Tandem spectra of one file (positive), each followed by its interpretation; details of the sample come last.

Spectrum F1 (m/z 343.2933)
> 33 %: 240.2303 [C15H30NO+ (loss of C4H9NO2)] 241.2310
8–33 %: 109.1005 [C8H13+] 115.0358 135.0024 138.9694 146.9888 183.1705 188.9789 197.1044 209.1445 244.1618 324.2075
≤ 8 %: 100.9900 128.9892 149.0252 158.8980 194.0989 194.9251 214.0313 222.0505 234.0824 258.1454
What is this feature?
Best ion formula, uncertain: C19H39N2O3+. Observed at 328 s.

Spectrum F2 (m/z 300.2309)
> 33 %: 159.0667 172.0749 [C11H10NO+ (loss of C9H20)] 300.2300 [C20H30NO+ (precursor)]
8–33 %: 160.0739 [C10H10NO+ (loss of C10H20)] 168.0816 173.0790 184.0762 185.0808 298.2135
≤ 8 %: 95.0467 95.0816 113.0274 116.0484 [C8H6N+ (loss of C12H24O)] 130.0597 131.0813 133.0574 137.0308 157.0587 158.0543 158.9729 167.8846 167.9465 169.0871 170.0527 174.0815 174.1864 175.0375 183.0625 186.0921 [C12H12NO+ (loss of C8H18)] 198.0988 199.1079 200.1085 212.1041 245.8977 257.9820 272.2062
Best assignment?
[M+H]+ of C20H29NO; a weak lead is 2-Undecyl-4(1H)-quinolinone, CCCCCCCCCCCc1cc(=O)c2ccccc2[nH]1 or something close to it. Likely class: Quinolines and derivatives. Observed at 423 s.
Structure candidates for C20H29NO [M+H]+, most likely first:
  63% 2-Undecyl-4(1H)-quinolinone, CCCCCCCCCCCc1cc(=O)c2ccccc2[nH]1
  37% something else

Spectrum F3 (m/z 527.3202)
> 33 %: 211.1294 [C10H20NaO3+] 357.1874 381.2587 [C20H38NaO5+ (loss of C6H10O4)] 527.3196 [C26H48NaO9+ (precursor)]
8–33 %: 169.0424 301.1411 358.1900 359.1906 381.3063 382.2658
≤ 8 %: 96.0983 111.0414 [C4H8NaO2+] 112.9748 129.0547 [C6H9O3+] 135.0764 [C7H12NaO+] 154.1231 173.0762 181.9725 184.0676 187.0558 [C6H12NaO5+] 211.0116 212.1324 213.0031 213.1401 230.1422 234.8739 272.0068 278.9589 319.9940 354.3695 360.1976 381.3353 383.2654 [C18H39O8+ (loss of C8H9NaO)] 485.2855 509.2443 525.5998
What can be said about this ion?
[M+Na]+ of C26H48O9; probably Rha-C10-C10, CCCCCCCC(CC(=O)O)OC(=O)CC(CCCCCCC)OC1OC(C)C(O)C(O)C1O or a near isomer. Likely class: Fatty Acyls. A better scan would help confirm this. Observed at 444 s.
Structure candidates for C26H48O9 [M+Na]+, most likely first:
  76% Rha-C10-C10, CCCCCCCC(CC(=O)O)OC(=O)CC(CCCCCCC)OC1OC(C)C(O)C(O)C1O
  24% something else

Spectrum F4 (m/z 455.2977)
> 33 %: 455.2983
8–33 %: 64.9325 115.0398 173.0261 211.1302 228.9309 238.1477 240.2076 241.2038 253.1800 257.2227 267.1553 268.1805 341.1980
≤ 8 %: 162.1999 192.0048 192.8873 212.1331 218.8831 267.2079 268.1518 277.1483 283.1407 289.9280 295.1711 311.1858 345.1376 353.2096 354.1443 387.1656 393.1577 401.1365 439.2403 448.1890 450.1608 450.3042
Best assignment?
Best ion formula, uncertain: C23H44NaO7+. A better scan would help confirm this. Observed at 448 s.

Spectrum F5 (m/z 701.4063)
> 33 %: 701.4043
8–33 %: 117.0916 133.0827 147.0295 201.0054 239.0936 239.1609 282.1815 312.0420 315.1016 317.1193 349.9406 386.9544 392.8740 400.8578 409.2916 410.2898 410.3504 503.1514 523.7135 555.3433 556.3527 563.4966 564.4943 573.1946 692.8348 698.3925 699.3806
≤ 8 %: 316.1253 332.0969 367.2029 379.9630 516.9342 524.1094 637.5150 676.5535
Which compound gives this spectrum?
Best ion formula, uncertain: C34H62NaO13+. A better scan would help confirm this. Observed at 453 s.

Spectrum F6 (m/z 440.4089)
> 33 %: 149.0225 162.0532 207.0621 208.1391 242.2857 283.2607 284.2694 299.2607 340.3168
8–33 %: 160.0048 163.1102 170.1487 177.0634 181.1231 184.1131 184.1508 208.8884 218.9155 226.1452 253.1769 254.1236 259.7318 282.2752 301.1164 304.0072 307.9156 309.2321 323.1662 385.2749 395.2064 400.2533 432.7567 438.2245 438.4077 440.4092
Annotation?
Best ion formula, uncertain: C27H54NO3+. A better scan would help confirm this. Some main peaks are unassigned, so the spectrum may be mixed. Observed at 470 s.

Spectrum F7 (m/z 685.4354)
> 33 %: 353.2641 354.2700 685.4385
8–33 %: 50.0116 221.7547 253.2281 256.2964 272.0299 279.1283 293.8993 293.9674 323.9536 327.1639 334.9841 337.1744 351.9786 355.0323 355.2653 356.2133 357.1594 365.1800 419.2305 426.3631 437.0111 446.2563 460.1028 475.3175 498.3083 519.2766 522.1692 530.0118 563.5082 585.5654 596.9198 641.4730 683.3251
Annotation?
Composition C42H63NaO4P+; not identified further. Another ion of the same compound would help confirm this. Observed at 505 s.

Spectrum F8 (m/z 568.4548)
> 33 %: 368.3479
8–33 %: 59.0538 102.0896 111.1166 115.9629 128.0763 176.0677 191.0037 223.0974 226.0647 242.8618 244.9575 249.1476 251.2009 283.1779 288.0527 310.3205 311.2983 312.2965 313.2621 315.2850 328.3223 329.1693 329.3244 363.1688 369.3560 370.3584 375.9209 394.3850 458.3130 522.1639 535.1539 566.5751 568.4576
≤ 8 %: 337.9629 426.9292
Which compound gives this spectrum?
Best ion formula, uncertain: C33H62NO6+. A better scan would help confirm this. Observed at 510 s.

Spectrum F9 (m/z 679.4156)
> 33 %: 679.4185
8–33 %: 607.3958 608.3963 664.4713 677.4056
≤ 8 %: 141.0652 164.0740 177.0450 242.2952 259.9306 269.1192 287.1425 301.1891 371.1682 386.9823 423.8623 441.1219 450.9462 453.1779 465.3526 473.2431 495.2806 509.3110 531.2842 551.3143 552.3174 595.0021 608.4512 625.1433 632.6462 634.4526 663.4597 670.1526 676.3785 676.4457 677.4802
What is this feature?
Best ion formula, uncertain: C39H60NaO8+. Another ion of the same compound would help confirm this. Observed at 512 s.

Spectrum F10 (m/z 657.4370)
> 33 %: 267.1235 [C14H19O5+] 323.1857 [C18H27O5+] 471.2399 [C27H35O7+ (loss of C12H26O)]
8–33 %: 59.0141 95.0850 [C7H11+] 102.0615 108.0473 149.0585 [C9H9O2+] 161.0754 163.1115 [C11H15O+] 203.1420 [C14H19O+] 219.1718 [C15H23O+] 220.1804 249.1382 259.1661 267.1663 268.1269 269.1267 293.1428 324.1821 325.1744 357.1890 [C18H29O7+] 379.2502 415.1712 [C23H27O7+] 416.1657 431.2861 434.1923 439.8369 441.2806 [C24H41O7+] 472.2412 479.3213 489.2421 527.2958 [C31H43O7+ (loss of C8H18O)] 529.2964 583.3664 655.4082
What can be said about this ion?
Ion C39H61O8+, likely [M+H]+ of C39H60O8; structure open. A better scan would help confirm this. Observed at 512 s.
Structure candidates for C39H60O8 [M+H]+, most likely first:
  24% CC(C)(C)c1cc(CCC(=O)OCC(CO)(CO)COC(=O)CCc2cc(C(C)(C)C)c(O)c(C(C)(C)C)c2)cc(C(C)(C)C)c1O
  7% CC(C)(C)c1cc(CCC(=O)OCC(C)(COC(=O)CCc2cc(C(C)(C)C)c(O)c(C(C)(C)C)c2)C(O)O)cc(C(C)(C)C)c1O
  3% CC(C)(C)c1cc(CCC(=O)OCOCCCOCOC(=O)CCc2cc(C(C)(C)C)c(O)c(C(C)(C)C)c2)cc(C(C)(C)C)c1O
  66% something else

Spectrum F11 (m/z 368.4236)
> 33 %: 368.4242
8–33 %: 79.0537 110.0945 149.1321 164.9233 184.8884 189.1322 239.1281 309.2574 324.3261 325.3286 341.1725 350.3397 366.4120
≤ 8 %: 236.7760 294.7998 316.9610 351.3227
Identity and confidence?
Best ion formula, uncertain: C25H54N+. A better scan would help confirm this. Observed at 552 s.

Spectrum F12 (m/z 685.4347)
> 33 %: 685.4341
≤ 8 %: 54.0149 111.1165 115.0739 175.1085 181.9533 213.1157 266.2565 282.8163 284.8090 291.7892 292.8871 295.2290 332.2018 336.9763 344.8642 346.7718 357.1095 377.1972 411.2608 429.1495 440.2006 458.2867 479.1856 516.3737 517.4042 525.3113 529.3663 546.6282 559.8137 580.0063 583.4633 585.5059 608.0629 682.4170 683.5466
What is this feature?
Best ion formula, uncertain: C42H63NaO4P+. Another ion of the same compound would help confirm this. Observed at 567 s.

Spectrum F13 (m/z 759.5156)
> 33 %: 195.0011 [C3H9NaO6P+]
8–33 %: 196.0060 284.8203 565.5197 [C36H69O4+ (loss of C3H8NaO6P)] 759.5235
≤ 8 %: 87.0459 129.1042 184.0673 192.9924 218.1045 218.9185 230.9840 247.1464 325.0201 352.2316 369.9319 374.2036 414.8126 424.7260 437.2596 [C19H43NaO7P+] 446.9780 479.3297 [C26H48NaO6+] 483.3204 [C25H49NaO5P+] 485.1270 560.9249 574.8286 585.4921 [C33H71NaO4P+ (loss of C6H6O6)] 587.5255 587.9912 589.4286 591.6025 609.3976 728.4930 739.3610 756.1855 757.4988
What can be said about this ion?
Ion C39H77NaO10P+, likely [M+Na]+ of C39H77O10P; structure open. Likely class: Glycerophospholipids. Observed at 568 s.

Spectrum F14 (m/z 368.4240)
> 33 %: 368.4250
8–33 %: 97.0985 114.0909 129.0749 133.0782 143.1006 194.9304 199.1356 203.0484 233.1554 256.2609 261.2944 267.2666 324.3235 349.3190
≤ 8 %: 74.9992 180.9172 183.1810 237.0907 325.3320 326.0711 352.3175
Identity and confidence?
Best ion formula, uncertain: C25H54N+. A better scan would help confirm this. Some main peaks are unassigned, so the spectrum may be mixed. Observed at 584 s.

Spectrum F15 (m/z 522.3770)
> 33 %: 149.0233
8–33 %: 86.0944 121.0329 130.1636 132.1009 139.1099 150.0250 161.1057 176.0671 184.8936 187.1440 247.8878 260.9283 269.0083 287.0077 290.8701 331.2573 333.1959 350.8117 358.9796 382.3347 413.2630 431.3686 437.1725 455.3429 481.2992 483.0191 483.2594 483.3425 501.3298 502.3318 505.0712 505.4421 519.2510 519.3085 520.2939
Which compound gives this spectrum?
Best ion formula, uncertain: C30H52NO6+. A better scan would help confirm this. Some main peaks are unassigned, so the spectrum may be mixed. Observed at 590 s.

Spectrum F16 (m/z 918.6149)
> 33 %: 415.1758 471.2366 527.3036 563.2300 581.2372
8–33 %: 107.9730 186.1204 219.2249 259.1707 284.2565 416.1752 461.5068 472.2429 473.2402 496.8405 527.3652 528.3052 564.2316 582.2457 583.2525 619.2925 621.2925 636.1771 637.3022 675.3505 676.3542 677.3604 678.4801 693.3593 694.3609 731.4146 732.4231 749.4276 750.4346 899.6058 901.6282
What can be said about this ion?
Best ion formula, uncertain: C56H85O10+. What was isolated is the M+1 isotope of that ion. Observed at 607 s.

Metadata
Source given for the study: Homo sapiens
Acquired on: maXis
Preparation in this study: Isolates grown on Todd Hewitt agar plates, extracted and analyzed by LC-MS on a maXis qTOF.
Medium: Todd Hewitt agar
Material: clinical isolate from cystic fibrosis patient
Project: CF Strains Todd Hewitt Agar
